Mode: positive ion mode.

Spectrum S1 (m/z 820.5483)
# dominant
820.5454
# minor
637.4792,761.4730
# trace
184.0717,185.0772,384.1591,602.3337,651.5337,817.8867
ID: Likely formula C44H80NO9P ([M+Na]+, ion C44H80NNaO9P+). Likely class: Glycerophospholipids. Elutes at 4.7 min.

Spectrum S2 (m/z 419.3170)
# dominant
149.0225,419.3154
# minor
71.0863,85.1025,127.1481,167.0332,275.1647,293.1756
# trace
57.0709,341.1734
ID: Fragments: 275.1647 C17H23O3+, 149.0225 C8H5O3+. Likely Diisononyl phthalate, CC(C)CCCCCCOC(=O)c1ccccc1C(=O)OCCCCCCC(C)C or a close isomer (C26H42O4, [M+H]+). Likely class: Benzene and substituted derivatives. Elutes at 4.7 min.
Chance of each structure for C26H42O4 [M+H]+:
  Diisononyl phthalate, CC(C)CCCCCCOC(=O)c1ccccc1C(=O)OCCCCCCC(C)C, p=75%
  Bis(3,5,5-trimethylhexyl) phthalate, CC(CCOC(=O)c1ccccc1C(=O)OCCC(C)CC(C)(C)C)CC(C)(C)C, p=8%
  other, p=17%

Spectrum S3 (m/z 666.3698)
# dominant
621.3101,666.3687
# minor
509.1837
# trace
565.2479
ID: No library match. Ranked ion formulas (unconfirmed): C31H56NO14+ (95% of fragment height). Mass differences fit C2H7N to 621.3101. Elutes at 4.7 min.

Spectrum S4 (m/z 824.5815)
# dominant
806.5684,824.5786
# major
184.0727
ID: Main product ions: 806.5684 C46H81NO8P+, 184.0727 C5H15NO4P+. Tentatively the lipid PC O-38:6;O2 (C46H82NO9P, [M+H]+). Elutes at 4.7 min.

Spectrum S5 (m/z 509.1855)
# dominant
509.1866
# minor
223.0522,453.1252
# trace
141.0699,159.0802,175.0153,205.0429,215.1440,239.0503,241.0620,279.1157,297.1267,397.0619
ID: Likely metal adduct ion. Elutes at 4.7 min.

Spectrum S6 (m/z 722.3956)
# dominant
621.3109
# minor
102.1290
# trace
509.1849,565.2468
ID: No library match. Ranked ion formulas (unconfirmed): C34H60NO15+ (76% of fragment height). Elutes at 4.7 min.

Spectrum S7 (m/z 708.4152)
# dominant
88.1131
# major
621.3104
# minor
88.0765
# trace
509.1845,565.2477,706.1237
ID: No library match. No confident formula. By mass alone: 88.1131 C5H14N+, 88.0765 C4H10NO+. Elutes at 4.8 min.

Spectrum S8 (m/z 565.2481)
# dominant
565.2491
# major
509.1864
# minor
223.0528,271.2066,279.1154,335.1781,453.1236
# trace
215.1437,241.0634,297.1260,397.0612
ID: Fragments: 509.1864 C25H35O7P2+, 453.1236 C21H27O7P2+, 271.2066 C19H27O+. Tentative composition C29H43O7P2+. Elutes at 4.8 min.

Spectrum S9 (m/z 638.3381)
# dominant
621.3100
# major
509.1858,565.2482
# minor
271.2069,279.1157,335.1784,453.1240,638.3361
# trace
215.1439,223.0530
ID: Peaks explained: 621.3100 C33H51O7P2+, 565.2482 C29H43O7P2+. Tentative composition C33H54NO7P2+. Elutes at 4.8 min.
Chance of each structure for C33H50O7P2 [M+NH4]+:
  CC(C)(C)c1ccc(OP2OCC3(CO2)COP(=O)(Oc2ccc(C(C)(C)C)cc2C(C)(C)C)OC3)c(C(C)(C)C)c1, p=39%
  other, p=61%

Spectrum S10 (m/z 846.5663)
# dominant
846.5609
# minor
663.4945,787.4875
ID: Likely formula C46H82NO9P ([M+Na]+, ion C46H82NNaO9P+). Likely class: Glycerophospholipids. Elutes at 4.9 min.

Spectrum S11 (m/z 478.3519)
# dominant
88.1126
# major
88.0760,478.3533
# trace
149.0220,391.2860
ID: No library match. Ranked ion formulas (unconfirmed): C28H48NO5+ (90% of fragment height). By mass alone: 88.1126 C5H14N+, 88.0760 C4H10NO+. Elutes at 5.0 min.

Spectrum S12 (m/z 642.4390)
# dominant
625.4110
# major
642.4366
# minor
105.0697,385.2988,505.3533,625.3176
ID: Fragments: 625.4110 C38H57O7+, 505.3533 C30H49O6+, 105.0697 C8H9+. Tentative composition C38H60NO7+. Elutes at 5.0 min.
Chance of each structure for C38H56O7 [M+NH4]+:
  CCCCCCCCCCCCCCCC(=O)OCC(O)C1OC(c2ccc(C)cc2)OC2COC(c3ccc(C)cc3)OC21 (in silico), p=10%
  other, p=90%

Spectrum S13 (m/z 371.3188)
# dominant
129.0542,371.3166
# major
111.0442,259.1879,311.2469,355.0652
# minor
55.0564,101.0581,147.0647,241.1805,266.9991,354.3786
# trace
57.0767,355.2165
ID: Tentative composition C22H43O4+. A better scan would help confirm this. Elutes at 5.0 min.

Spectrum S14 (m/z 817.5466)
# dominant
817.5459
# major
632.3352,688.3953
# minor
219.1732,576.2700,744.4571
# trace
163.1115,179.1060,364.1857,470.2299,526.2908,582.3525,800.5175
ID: Tentative composition C48H73N4O7+. A better scan would help confirm this. Elutes at 5.1 min.

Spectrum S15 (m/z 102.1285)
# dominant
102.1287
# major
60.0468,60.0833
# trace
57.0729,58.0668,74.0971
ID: Tentative composition C6H16N+. Elutes at 5.1 min.

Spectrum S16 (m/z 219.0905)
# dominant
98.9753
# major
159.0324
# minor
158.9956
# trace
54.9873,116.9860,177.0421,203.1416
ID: Likely metal adduct ion. Elutes at 5.2 min.

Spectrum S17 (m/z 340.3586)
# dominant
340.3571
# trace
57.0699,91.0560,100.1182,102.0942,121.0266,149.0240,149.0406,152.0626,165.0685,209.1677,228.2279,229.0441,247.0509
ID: Tentative composition C22H46NO+. A better scan would help confirm this. Elutes at 5.2 min.

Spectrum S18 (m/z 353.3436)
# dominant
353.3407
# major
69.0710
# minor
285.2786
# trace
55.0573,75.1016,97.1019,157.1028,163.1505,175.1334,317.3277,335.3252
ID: Composition C23H45O2+; not identified further. A better scan would help confirm this. Elutes at 5.2 min.

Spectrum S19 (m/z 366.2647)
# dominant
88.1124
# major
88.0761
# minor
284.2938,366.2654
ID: Tentative composition C21H36NO4+. A better scan would help confirm this. Elutes at 5.2 min.

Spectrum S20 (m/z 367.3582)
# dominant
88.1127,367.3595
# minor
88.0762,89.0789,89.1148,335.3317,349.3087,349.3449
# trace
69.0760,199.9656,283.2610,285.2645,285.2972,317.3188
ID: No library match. No confident formula. Mass differences fit H2O to 349.3449, CH4O to 335.3317. By mass alone: 88.1127 C5H14N+, 88.0762 C4H10NO+. Elutes at 5.2 min.

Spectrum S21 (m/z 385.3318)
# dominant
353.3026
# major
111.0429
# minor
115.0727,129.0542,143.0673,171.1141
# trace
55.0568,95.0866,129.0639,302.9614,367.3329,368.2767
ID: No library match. Ranked ion formulas (unconfirmed): C23H45O4+ (47% of fragment height). If right, neutral C23H44O4, [M+H]+. Assuming C23H45O4+: fragments: 353.3026 C22H41O3+, 111.0429 C6H7O2+. Mass differences fit CH4O to 353.3026. Elutes at 5.2 min.

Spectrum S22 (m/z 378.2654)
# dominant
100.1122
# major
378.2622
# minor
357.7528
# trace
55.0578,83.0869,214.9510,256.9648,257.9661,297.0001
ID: Likely formula C22H35NO4 ([M+H]+, ion C22H36NO4+). Likely class: Benzene and substituted derivatives. A better scan would help confirm this. Elutes at 5.2 min.
Chance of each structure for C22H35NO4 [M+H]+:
  CCCCCCCCOC(=O)c1ccccc1C(=O)OCCN(CC)CC, p=14%
  other, p=86%

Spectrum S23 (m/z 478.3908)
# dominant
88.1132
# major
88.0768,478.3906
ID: Tentative composition C29H52NO4+. Likely class: Steroids and steroid derivatives. A better scan would help confirm this. Elutes at 5.2 min.

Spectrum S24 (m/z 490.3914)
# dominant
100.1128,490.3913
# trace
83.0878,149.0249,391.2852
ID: Peaks explained: 391.2852 C24H39O4+, 100.1128 C6H14N+. Likely formula C30H51NO4 ([M+H]+, ion C30H52NO4+). Elutes at 5.2 min.

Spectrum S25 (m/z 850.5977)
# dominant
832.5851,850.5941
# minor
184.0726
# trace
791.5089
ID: Fragments: 832.5851 C48H83NO8P+, 184.0726 C5H15NO4P+. Likely the lipid PC 40:6;O (C48H84NO9P, [M+H]+). Elutes at 5.3 min.

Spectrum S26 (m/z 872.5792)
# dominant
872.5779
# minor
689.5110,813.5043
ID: Likely the lipid PC 40:6;O (C48H84NO9P, [M+Na]+). Elutes at 5.3 min.

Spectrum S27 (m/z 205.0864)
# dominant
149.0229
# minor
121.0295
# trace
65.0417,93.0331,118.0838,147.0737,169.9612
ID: Composition C12H13O3+; not identified further. Likely class: Benzene and substituted derivatives. A better scan would help confirm this. Elutes at 5.3 min.

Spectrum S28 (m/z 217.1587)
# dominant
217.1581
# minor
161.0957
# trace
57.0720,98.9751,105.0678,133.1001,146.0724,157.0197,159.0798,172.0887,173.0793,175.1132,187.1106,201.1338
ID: Tentative composition C15H21O+. The call may need more than this one scan. Elutes at 5.3 min.

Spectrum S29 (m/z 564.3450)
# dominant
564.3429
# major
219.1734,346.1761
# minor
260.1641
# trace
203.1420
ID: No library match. Ranked ion formulas (unconfirmed): C31H51NO6P+ (100% of fragment height). Elutes at 5.3 min.

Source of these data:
Organism: Ovis aries
Study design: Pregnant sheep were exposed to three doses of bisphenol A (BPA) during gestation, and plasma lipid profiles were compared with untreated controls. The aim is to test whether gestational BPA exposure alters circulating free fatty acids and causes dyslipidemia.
Treatment: gestational BPA
Material: plasma
Dose: medium
Dataset: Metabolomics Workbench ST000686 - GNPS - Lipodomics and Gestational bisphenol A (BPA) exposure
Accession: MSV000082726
